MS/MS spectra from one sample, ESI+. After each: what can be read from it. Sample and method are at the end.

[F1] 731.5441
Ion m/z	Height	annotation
377.2669	100	C21H38NaO4+
378.2701	24
374.2578	15
374.7603	7
Result: Ion formula C42H76NaO8+; adduct and structure open. This scan alone may not settle the call. Confidence 0.92. Retention time: 8.2 min.

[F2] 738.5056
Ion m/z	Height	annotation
738.5047	100	precursor
599.4999	80	C37H68NaO4+
164.0083	76	C2H8NNaO4P+
601.5193	65	C37H70NaO4+
597.4809	62
575.5029	57
695.4634	36	C37H69NaO8P+
120.9676	35
600.5084	25
576.5063	23
696.4650	22
598.4854	21
602.5303	19	C35H73NO4P+
263.2363	13
437.3624	10
313.2816	9
439.2380	9
81.0688	7
133.1008	7	C10H13+
433.2371	6	C21H38O7P+
145.9965	6
239.2377	6	C16H31O+
330.2783	6	C20H37NNaO+
615.4981	6	C37H68NaO5+
265.2502	6	C16H34NaO+
735.5552	6
123.1171	6	C9H15+
577.5081	6
599.4391	5
Result: Ion C39H74NNaO8P+, likely [M+Na]+ of C39H74NO8P; structure open. Class: Glycerophospholipids. Confidence 0.79. Retention time: 9.4 min.

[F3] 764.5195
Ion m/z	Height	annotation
625.5183	100
164.0087	90	C2H8NNaO4P+
764.5209	79	precursor
623.5007	67	C39H68NaO4+
721.4772	48	C39H71NaO8P+
601.5195	48
626.5218	36
120.9654	35
624.5043	30
722.4821	25
602.5219	22
341.3067	15	C21H41O3+
339.2862	14
184.0714	12
439.2224	11	C21H37NaO6P+
145.9999	7	C4H5NO3P+
265.2530	7	C18H33O+
95.0861	6	C7H11+
761.4889	6
723.4789	5
627.5215	5
182.0231	5
131.0864	4	C10H11+
762.4985	4
Result: Ion formula C41H76NNaO8P+; adduct and structure open. Class: Glycerophospholipids. Confidence 0.98. Retention time: 9.5 min.

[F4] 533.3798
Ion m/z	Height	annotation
533.3813	100	precursor
195.0991	20	C9H16NaO3+
339.2906	5	C21H39O3+
196.1049	3
Result: Ion C30H54NaO6+, likely [M+Na]+ of C30H54O6; structure open. Class: Glycerolipids. This scan alone may not settle the call. Confidence 0.80. Retention time: 9.6 min.

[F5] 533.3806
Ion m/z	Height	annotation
533.3817	100	precursor
195.0989	14	C9H16NaO3+
339.2913	7	C21H39O3+
251.1246	4
229.1437	2	C12H21O4+
340.2981	2
361.2732	2
Result: Ion C30H54NaO6+, likely [M+Na]+ of C30H54O6; structure open. Class: Glycerolipids. Confidence 0.86. Retention time: 9.6 min.

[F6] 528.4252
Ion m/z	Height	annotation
339.2898	100	C21H39O3+
229.1446	68	C12H21O4+
493.3891	46	C30H53O5+
109.1022	28	C8H13+
340.2927	23
155.1049	19
195.1034	17
230.1488	17
251.1255	13
173.1182	10	C9H17O3+
494.3951	10
265.2550	5
Result: Ion C30H58NO6+, likely [M+NH4]+ of C30H54O6; structure open. Class: Glycerolipids. Confidence 0.95. Retention time: 9.7 min.

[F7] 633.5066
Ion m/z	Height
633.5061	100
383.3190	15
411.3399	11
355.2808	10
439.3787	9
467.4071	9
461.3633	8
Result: Ion formula C37H70NaO6+; adduct and structure open. This scan alone may not settle the call. Retention time: 9.9 min.

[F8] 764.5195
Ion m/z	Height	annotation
627.5355	100
628.5375	27
164.0084	19	C2H8NNaO4P+
764.5211	15	precursor
623.5018	12	C39H68NaO4+
601.5214	10	C39H69O4+
721.4776	8	C39H71NaO8P+
625.5145	6
722.4832	5
602.5235	5
576.5042	5
339.2938	5
624.5033	5
120.9653	4
Result: Ion C41H76NNaO8P+, likely [M+Na]+ of C41H76NO8P; structure open. Class: Glycerophospholipids. Confidence 0.88. Retention time: 10.0 min.

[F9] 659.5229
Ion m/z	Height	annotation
659.5210	100	precursor
355.2814	13	C19H40NaO4+
383.3131	10	C21H44NaO4+
521.4683	7	C35H62NaO+
313.2810	7
487.3711	4
488.3759	4
493.4203	4
356.2954	4
495.4364	4
Result: Ion C39H72NaO6+, likely [M+Na]+ of C39H72O6; structure open. Class: Glycerolipids. This scan alone may not settle the call. Confidence 0.87. Retention time: 10.4 min.

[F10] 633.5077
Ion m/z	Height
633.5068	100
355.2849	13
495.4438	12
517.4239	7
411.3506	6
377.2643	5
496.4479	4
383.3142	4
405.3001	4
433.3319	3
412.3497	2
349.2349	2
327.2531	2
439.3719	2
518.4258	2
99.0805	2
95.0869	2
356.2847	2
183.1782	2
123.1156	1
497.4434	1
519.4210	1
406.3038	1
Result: Ion C37H70NaO6+, likely [M+Na]+ of C37H70O6; structure open. Retention time: 10.4 min.

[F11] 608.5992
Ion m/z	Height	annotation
236.2376	100	C16H30N+
250.2540	18	C17H32N+
254.2470	18
237.2402	17
224.2363	12
590.5889	8	C39H76NO2+
264.2692	6	C18H34N+
Result: Tentatively the lipid Cer 39:1;O2 (C39H77NO3, [M+H]+). Confidence 0.66. Retention time: 10.9 min.

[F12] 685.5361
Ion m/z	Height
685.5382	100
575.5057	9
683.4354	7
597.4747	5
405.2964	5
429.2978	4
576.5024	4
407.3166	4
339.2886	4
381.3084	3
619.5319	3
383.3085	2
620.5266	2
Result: Ion formula C41H74NaO6+; adduct and structure open. This scan alone may not settle the call. Retention time: 11.0 min.

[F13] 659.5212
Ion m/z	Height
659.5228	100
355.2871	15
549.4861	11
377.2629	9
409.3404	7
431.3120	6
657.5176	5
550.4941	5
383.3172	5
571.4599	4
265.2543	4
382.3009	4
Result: Tentative composition C39H72NaO6+. This scan alone may not settle the call. Retention time: 11.1 min.

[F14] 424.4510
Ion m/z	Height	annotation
424.4506	100	precursor
200.2021	14	C12H26NO+
228.2336	7
256.2624	4
Result: Tentative composition C28H58NO+. Confidence 0.82. Retention time: 11.4 min.
Ranked candidates for C28H57NO [M+H]+: N-hexadecyldodecanamide, CCCCCCCCCCCCCCCCNC(=O)CCCCCCCCCCC (0.33); N-tetradecyltetradecanamide, CCCCCCCCCCCCCCNC(=O)CCCCCCCCCCCCC (0.08); other (0.59)

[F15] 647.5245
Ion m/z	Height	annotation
647.5203	100	precursor
369.2973	8	C20H42NaO4+
383.3153	7
537.4858	7	C32H66NaO4+
559.4680	6
645.5335	5
391.2856	4
313.2736	3	C19H37O3+
Result: Tentative composition C38H72NaO6+. This scan alone may not settle the call. Confidence 0.68. Retention time: 11.4 min.

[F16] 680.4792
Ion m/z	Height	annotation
551.3281	100	C34H48O4P+
495.2662	85	C30H40O4P+
607.3914	85	C38H56O4P+
663.4538	46	C42H64O4P+
608.3919	40
664.4538	32
552.3334	29
496.2693	25
439.2067	16
677.5355	8
609.3995	8
665.4653	7
553.3376	6
497.2650	5
678.5327	4
Result: Likely Tris(2,4-di-tert-butylphenyl)phosphate, CC(C)(C)c1ccc(OP(=O)(Oc2ccc(C(C)(C)C)cc2C(C)(C)C)Oc2ccc(C(C)(C)C)cc2C(C)(C)C)c(C(C)(C)C)c1 (C42H63O4P, [M+NH4]+). Class: Organic phosphoric acids and derivatives. Confidence 0.80. Retention time: 11.8 min.
Ranked candidates for C42H63O4P [M+NH4]+: Tris(2,4-di-tert-butylphenyl)phosphate, CC(C)(C)c1ccc(OP(=O)(Oc2ccc(C(C)(C)C)cc2C(C)(C)C)Oc2ccc(C(C)(C)C)cc2C(C)(C)C)c(C(C)(C)C)c1 (0.80); other (0.20)

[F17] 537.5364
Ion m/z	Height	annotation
282.2801	100	C18H36NO+
299.3060	23	C18H39N2O+
283.2836	18
281.2950	16	C18H37N2+
300.3092	7
Result: Tentatively N-[2-(hexadecanoylamino)ethyl]hexadecanamide, CCCCCCCCCCCCCCCC(=O)NCCNC(=O)CCCCCCCCCCCCCCC or a related isomer (C34H68N2O2, [M+H]+). Class: Fatty Acyls. Confidence 0.68. Retention time: 12.0 min.
Ranked candidates for C34H68N2O2 [M+H]+: N-[2-(hexadecanoylamino)ethyl]hexadecanamide, CCCCCCCCCCCCCCCC(=O)NCCNC(=O)CCCCCCCCCCCCCCC (0.68); other (0.32)

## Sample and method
Source given for the study: food metagenome
Mass spectrometer: maXis
This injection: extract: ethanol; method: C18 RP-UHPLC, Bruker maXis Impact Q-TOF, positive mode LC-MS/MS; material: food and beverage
Data set: Global Foodomics dataset 3500
